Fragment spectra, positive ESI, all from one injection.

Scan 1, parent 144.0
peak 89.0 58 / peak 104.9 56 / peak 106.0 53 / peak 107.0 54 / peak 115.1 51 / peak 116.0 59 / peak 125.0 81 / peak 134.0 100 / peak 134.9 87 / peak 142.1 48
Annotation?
Likely inorganic or metal-containing ion. Estimated probability 0.65. Retention 1.5 min.

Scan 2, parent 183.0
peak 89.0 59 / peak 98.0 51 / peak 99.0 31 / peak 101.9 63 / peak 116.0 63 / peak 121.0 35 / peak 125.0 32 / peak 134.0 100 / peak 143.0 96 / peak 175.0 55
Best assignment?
Best ion formula, uncertain: C9H4NaOS+. Retention 1.6 min.

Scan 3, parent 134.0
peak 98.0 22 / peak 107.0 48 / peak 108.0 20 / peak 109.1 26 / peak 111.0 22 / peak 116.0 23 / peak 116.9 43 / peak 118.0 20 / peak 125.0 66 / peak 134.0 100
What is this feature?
Likely inorganic or metal-containing ion. Estimated probability 0.80. Retention 1.6 min.

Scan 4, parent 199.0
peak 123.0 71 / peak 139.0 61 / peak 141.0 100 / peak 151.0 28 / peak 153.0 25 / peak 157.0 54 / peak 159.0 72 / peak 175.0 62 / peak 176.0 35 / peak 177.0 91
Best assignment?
Likely inorganic or metal-containing ion. Estimated probability 0.80. Retention 1.6 min.

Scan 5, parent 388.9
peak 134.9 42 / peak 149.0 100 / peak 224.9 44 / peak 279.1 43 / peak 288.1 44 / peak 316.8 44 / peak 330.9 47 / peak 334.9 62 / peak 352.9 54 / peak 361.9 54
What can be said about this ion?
Likely inorganic or metal-containing ion. Estimated probability 0.65. Retention 1.7 min.

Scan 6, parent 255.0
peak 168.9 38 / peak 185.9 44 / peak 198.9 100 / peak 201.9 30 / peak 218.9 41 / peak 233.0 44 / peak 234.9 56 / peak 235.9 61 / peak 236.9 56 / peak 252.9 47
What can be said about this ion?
Likely inorganic or metal-containing ion. Estimated probability 0.65. Retention 1.7 min.

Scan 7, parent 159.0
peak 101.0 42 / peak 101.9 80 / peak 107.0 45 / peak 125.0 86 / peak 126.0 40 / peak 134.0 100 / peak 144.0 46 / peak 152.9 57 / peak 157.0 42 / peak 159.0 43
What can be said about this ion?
Likely inorganic or metal-containing ion. Estimated probability 0.65. Retention 1.7 min.

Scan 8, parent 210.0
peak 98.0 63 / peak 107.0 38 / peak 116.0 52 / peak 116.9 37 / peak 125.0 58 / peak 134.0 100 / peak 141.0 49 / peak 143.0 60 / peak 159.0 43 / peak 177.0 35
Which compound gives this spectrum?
Likely inorganic or metal-containing ion. Estimated probability 0.65. Retention 1.7 min.

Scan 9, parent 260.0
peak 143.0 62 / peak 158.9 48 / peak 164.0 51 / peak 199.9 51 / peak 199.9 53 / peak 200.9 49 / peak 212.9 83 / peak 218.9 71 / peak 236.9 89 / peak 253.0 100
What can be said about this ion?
Likely inorganic or metal-containing ion. Estimated probability 0.65. Retention 1.7 min.

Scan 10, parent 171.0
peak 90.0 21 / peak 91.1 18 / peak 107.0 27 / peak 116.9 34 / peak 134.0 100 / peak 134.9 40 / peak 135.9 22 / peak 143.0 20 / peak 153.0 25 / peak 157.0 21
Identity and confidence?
Likely inorganic or metal-containing ion. Estimated probability 0.65. Retention 1.8 min.

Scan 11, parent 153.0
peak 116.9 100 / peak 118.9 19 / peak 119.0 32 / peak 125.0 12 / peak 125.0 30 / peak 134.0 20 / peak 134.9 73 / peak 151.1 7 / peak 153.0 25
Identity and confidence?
Likely inorganic or metal-containing ion. Estimated probability 0.80. Retention 1.8 min.

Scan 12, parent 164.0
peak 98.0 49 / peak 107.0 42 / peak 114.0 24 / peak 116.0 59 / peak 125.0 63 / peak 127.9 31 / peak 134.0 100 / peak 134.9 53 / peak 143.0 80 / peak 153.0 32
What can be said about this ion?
Likely inorganic or metal-containing ion. Estimated probability 0.80. Retention 1.9 min.

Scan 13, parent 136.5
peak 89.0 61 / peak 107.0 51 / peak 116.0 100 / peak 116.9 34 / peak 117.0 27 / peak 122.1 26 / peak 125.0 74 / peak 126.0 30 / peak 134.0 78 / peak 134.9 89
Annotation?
Likely inorganic or metal-containing ion. Estimated probability 0.80. Retention 1.9 min.

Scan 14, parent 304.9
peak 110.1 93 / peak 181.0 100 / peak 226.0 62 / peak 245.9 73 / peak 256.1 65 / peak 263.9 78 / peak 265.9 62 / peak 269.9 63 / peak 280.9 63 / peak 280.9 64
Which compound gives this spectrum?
Likely inorganic or metal-containing ion. Estimated probability 0.65. Retention 1.9 min.

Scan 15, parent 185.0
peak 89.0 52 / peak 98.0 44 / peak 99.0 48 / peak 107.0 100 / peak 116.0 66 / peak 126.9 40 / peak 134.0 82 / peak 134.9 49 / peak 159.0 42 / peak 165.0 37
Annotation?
Likely inorganic or metal-containing ion. Estimated probability 0.65. Retention 1.9 min.

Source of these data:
Organism: Homo sapiens
Mass spectrometer: maXis
Clinical group: cystic fibrosis
Material: sputum
Method: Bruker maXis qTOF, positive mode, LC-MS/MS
Extract: ethyl acetate then methanol
Dataset: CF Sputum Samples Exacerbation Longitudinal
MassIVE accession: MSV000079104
